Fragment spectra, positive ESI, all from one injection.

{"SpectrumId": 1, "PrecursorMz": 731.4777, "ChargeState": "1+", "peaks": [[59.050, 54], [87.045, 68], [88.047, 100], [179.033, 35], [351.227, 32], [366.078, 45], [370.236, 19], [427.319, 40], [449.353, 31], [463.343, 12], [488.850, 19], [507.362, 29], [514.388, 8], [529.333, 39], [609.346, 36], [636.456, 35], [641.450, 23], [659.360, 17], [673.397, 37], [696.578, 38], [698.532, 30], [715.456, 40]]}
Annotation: Fragments with one fitting formula: 87.045 C4H7O2+, 59.050 C3H7O+. Eluted at 3.5 min.

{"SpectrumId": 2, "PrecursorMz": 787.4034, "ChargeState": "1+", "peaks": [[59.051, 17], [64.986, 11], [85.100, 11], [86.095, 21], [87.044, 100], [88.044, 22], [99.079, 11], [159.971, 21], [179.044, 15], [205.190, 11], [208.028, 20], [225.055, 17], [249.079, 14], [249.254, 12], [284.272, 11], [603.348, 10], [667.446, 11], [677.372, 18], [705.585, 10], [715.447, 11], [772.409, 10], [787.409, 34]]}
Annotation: Fragments with one fitting formula: 87.044 C4H7O2+, 86.095 C5H12N+, 85.100 C6H13+. Commonly read as 86.095 (leucine or isoleucine immonium), though other structures fit. Eluted at 3.5 min.

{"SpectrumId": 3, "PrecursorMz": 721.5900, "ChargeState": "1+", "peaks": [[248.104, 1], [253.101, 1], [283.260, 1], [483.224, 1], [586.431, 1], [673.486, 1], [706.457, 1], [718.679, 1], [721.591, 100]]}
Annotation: Ion formula probably C51H77O2+. A better scan would help confirm this. Eluted at 3.5 min.

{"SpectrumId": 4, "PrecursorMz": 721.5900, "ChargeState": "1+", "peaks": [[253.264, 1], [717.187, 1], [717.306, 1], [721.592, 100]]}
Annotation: Ion formula probably C51H77O2+. A better scan would help confirm this. Eluted at 3.6 min.

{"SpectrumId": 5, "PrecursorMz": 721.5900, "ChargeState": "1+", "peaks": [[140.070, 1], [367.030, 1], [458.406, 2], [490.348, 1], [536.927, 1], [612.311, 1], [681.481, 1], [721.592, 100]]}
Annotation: Ion formula probably C51H77O2+. A better scan would help confirm this. Eluted at 3.6 min.

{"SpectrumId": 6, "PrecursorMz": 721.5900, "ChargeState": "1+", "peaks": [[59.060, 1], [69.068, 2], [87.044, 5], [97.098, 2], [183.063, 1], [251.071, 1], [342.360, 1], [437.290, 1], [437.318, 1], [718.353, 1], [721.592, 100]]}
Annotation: Ion formula probably C51H77O2+. A better scan would help confirm this. Eluted at 3.6 min.

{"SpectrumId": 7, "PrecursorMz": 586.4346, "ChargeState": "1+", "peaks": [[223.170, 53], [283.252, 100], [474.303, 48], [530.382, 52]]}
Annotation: Ion formula probably C36H61NO3P+. Likely class: Benzene and substituted derivatives. A better scan would help confirm this. Confidence 0.84. Eluted at 3.6 min.

{"SpectrumId": 8, "PrecursorMz": 586.4346, "ChargeState": "1+", "peaks": [[57.068, 81], [85.101, 86, "C6H13+"], [150.049, 81], [276.283, 32], [282.160, 76], [302.725, 8], [306.120, 32], [419.251, 85], [474.316, 64, "C28H45NO3P+"], [475.321, 76], [502.377, 100], [530.361, 66]]}
Annotation: Likely formula C36H60NO3P ([M+H]+, ion C36H61NO3P+). Likely class: Benzene and substituted derivatives. A better scan would help confirm this. Confidence 0.77. Eluted at 3.6 min.
Chance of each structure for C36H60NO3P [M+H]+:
- CCCCN(CCCC)P(=O)(Oc1ccc(C(C)(C)C)cc1C(C)(C)C)Oc1ccc(C(C)(C)C)cc1C(C)(C)C (in silico) 0.09
- CC(C)(C)c1cc(C(C)(C)C)c(OP(N)(=O)Oc2c(C(C)(C)C)cc(C(C)(C)C)cc2C(C)(C)C)c(C(C)(C)C)c1 (in silico) 0.03
- not listed 0.88

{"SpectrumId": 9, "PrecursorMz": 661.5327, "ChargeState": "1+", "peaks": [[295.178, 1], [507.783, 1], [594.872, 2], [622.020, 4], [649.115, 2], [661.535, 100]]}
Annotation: Ion formula probably C39H74NaO6+. A better scan would help confirm this. Eluted at 3.6 min.

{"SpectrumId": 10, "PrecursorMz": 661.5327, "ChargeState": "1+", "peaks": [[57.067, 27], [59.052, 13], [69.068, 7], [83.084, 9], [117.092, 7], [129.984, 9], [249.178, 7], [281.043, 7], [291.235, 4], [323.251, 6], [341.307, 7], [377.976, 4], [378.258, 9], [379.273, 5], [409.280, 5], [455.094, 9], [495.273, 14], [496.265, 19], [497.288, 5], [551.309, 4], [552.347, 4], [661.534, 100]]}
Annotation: Ion formula probably C39H74NaO6+. A better scan would help confirm this. Eluted at 3.6 min.

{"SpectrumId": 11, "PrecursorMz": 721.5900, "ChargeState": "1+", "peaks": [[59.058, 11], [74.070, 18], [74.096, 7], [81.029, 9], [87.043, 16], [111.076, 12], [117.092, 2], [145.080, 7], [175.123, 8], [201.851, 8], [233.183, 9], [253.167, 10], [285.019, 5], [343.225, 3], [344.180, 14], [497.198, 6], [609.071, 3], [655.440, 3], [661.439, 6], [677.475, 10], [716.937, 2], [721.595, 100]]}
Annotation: Fragments with one fitting formula: 87.043 C4H7O2+, 74.096 C4H12N+, 74.070 C2H8N3+. Eluted at 3.6 min.

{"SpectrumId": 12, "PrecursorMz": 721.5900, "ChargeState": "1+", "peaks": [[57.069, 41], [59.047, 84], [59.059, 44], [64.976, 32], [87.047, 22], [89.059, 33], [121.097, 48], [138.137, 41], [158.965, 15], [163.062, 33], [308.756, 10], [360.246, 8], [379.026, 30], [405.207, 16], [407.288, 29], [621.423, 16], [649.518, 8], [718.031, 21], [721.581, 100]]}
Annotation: Fragments with one fitting formula: 89.059 C4H9O2+, 59.059 C2H7N2+, 57.069 C4H9+. Commonly read as 89.059 (polyethylene glycol unit), though other structures fit. Eluted at 3.6 min.

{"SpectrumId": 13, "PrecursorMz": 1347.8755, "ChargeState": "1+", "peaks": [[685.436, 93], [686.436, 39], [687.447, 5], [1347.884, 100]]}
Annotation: Composition C84H126NaO8P2+; not identified further. Another ion of the same compound would help confirm this. Much of the strong signal is not assigned to this ion. Eluted at 3.7 min.

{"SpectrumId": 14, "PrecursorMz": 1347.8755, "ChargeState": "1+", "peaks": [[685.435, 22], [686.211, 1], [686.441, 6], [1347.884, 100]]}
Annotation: Composition C84H126NaO8P2+; not identified further. Another ion of the same compound would help confirm this. Eluted at 3.8 min.

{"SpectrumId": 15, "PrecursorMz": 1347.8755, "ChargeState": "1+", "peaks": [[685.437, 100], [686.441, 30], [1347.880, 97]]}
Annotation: Composition C84H126NaO8P2+; not identified further. Another ion of the same compound would help confirm this. Much of the strong signal is not assigned to this ion. Eluted at 3.8 min.

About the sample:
Organism or sample type: Antarctic bacteria
Instrument: Agilent QTOF
Preparation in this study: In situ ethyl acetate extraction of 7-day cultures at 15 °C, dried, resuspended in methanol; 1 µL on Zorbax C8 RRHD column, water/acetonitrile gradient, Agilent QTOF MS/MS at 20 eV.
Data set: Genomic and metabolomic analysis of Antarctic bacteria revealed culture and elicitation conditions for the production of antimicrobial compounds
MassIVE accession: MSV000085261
